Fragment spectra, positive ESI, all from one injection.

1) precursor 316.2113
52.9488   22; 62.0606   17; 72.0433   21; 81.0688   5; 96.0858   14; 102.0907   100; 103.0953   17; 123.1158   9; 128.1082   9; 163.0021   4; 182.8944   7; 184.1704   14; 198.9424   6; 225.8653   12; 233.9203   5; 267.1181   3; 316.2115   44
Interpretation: C16H30NO5+; most likely C16H29NO5 as [M+H]+. No structure assigned. This scan alone may not settle the call. Estimated probability 0.81. Elutes at 9.5 min.
Candidates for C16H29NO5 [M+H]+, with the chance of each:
- COC(=O)CCC(=O)OCCN1C(C)(C)CC(O)CC1(C)C: 0.09
- CC1(C)CC(OC(=O)CCCC(=O)O)CC(C)(C)N1CCO (in silico): 0.03
- none of these: 0.88
Peak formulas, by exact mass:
- 62.0606 C2H8NO+
- 72.0433 C3H6NO+
- 81.0688 C6H9+
- 102.0907 C5H12NO+
- 123.1158 C9H15+
- 128.1082 C7H14NO+
- 184.1704 C11H22NO+
- 316.2115 C16H30NO5+ (precursor)

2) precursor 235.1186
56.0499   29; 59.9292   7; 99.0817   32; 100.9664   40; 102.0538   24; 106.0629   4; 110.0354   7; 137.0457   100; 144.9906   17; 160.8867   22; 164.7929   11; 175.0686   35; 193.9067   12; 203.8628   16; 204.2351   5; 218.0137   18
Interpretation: By mass alone: 102.0538 C4H8NO2+, 56.0499 C3H6N+. Elutes at 9.7 min.

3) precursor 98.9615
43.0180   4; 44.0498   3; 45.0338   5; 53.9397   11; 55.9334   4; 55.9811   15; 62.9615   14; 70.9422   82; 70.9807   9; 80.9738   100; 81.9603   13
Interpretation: Likely inorganic or metal-containing ion. Estimated probability 0.80. Elutes at 9.7 min.

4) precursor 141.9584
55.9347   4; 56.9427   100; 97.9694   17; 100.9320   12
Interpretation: Likely inorganic or metal-containing ion. Estimated probability 0.80. Elutes at 9.4 min.

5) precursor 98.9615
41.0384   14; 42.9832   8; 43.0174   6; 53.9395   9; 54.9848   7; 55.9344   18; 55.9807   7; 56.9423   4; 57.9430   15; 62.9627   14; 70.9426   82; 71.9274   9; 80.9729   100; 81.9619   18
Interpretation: Likely inorganic or metal-containing ion. Estimated probability 0.80. Elutes at 10.1 min.

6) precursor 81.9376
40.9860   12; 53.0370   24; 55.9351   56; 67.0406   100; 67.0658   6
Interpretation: Likely inorganic or metal-containing ion. Estimated probability 0.80. Elutes at 9.3 min.

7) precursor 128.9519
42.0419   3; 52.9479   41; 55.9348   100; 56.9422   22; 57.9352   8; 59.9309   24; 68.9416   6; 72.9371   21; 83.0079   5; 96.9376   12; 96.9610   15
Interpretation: Likely inorganic or metal-containing ion. Estimated probability 0.80. Elutes at 9.9 min.

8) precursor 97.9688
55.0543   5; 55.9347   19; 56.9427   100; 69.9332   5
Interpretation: Likely inorganic or metal-containing ion. Estimated probability 0.80. Elutes at 9.2 min.

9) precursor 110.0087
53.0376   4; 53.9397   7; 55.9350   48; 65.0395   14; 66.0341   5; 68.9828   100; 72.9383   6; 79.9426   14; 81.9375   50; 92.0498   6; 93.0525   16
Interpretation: Likely inorganic or metal-containing ion. Estimated probability 0.80. Elutes at 9.4 min.

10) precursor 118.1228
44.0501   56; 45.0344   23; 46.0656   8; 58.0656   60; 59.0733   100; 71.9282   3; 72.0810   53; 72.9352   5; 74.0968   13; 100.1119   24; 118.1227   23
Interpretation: [M+H]+ of C6H15NO, probably N,N-Diethylethanolamine, CCN(CC)CCO. Likely class: Organonitrogen compounds. Estimated probability 0.80. Elutes at 9.1 min.
Candidates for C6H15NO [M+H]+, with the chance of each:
- N,N-Diethylethanolamine, CCN(CC)CCO: 0.80
- none of these: 0.20
Peak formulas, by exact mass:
- 44.0501 C2H6N+ (loss of C4H10O)
- 45.0344 C2H5O+ (loss of C4H11N)
- 46.0656 C2H8N+ (loss of C4H8O)
- 58.0656 C3H8N+ (loss of C3H8O)
- 72.0810 C4H10N+ (loss of C2H6O)
- 74.0968 C4H12N+ (loss of C2H4O)
- 100.1119 C6H14N+ (loss of H2O)
- 118.1227 C6H16NO+ (precursor)

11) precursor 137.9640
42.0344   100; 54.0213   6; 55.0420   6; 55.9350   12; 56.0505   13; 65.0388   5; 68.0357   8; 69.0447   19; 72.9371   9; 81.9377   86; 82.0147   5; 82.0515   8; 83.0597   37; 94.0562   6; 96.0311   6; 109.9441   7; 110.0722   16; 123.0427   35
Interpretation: Likely iron adduct ion: FeC4H4NO+. Estimated probability 0.89. Elutes at 10.2 min.

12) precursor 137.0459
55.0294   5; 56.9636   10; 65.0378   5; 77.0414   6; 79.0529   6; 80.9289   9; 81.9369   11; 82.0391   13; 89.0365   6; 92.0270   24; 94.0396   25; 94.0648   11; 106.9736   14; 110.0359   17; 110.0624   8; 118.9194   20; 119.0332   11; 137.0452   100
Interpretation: C5H5N4O+; most likely C5H4N4O as [M+H]+. No structure assigned. Elutes at 9.7 min.

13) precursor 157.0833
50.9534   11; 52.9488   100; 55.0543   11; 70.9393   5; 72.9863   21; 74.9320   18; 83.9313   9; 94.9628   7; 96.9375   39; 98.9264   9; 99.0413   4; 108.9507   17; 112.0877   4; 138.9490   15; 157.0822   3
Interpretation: Likely inorganic or metal-containing ion. This scan alone may not settle the call. Estimated probability 0.78. Elutes at 9.9 min.

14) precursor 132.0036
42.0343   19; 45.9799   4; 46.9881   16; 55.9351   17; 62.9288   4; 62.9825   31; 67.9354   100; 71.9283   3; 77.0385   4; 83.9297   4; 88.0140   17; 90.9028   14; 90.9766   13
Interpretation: Likely inorganic or metal-containing ion. Estimated probability 0.80. Elutes at 10.1 min.

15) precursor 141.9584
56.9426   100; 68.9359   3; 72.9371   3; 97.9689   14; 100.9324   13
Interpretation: Likely inorganic or metal-containing ion. Estimated probability 0.80. Elutes at 9.9 min.

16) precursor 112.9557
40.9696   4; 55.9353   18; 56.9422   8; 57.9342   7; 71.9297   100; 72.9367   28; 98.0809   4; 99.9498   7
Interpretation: Likely inorganic or metal-containing ion. Estimated probability 0.80. Elutes at 9.9 min.

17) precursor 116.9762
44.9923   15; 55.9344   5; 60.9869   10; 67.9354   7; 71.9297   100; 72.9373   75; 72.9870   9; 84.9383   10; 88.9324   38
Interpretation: Likely inorganic or metal-containing ion. Estimated probability 0.80. Elutes at 9.6 min.

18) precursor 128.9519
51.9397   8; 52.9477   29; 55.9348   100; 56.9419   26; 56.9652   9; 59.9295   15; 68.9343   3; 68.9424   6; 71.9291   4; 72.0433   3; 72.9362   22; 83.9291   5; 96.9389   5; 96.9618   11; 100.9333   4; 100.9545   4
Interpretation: Likely inorganic or metal-containing ion. Estimated probability 0.80. Elutes at 9.4 min.

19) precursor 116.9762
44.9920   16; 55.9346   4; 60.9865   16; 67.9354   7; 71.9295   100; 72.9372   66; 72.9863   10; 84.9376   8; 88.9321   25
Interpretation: Likely inorganic or metal-containing ion. Estimated probability 0.80. Elutes at 10.1 min.

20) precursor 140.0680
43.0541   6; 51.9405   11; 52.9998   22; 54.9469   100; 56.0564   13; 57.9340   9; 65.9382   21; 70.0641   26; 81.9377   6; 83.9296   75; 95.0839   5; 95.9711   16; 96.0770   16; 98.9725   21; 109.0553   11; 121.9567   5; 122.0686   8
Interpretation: Likely inorganic or metal-containing ion. Estimated probability 0.80. Elutes at 10.1 min.

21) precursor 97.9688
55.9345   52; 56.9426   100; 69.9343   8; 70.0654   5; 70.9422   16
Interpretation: Likely inorganic or metal-containing ion. Estimated probability 0.80. Elutes at 9.8 min.

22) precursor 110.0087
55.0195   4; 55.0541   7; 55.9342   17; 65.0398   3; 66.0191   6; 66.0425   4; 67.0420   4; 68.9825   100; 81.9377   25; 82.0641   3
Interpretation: Likely inorganic or metal-containing ion. Estimated probability 0.80. Elutes at 10.0 min.

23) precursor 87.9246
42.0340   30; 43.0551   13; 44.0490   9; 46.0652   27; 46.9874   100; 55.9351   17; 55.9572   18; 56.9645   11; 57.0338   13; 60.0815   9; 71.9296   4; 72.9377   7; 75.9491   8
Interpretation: Not annotated. Elutes at 9.8 min.

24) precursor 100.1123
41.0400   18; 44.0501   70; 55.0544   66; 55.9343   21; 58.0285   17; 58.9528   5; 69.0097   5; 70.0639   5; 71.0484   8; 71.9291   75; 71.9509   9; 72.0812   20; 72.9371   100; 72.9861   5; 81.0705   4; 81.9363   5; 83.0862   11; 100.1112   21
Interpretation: C6H14N+; most likely C6H13N as [M+H]+. No structure assigned. Elutes at 9.6 min.

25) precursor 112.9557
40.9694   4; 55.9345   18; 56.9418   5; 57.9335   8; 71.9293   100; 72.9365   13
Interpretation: Likely inorganic or metal-containing ion. Estimated probability 0.80. Elutes at 9.3 min.

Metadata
Source: Homo sapiens
Acquired on: 6545 Q-TOF LC/MS
Study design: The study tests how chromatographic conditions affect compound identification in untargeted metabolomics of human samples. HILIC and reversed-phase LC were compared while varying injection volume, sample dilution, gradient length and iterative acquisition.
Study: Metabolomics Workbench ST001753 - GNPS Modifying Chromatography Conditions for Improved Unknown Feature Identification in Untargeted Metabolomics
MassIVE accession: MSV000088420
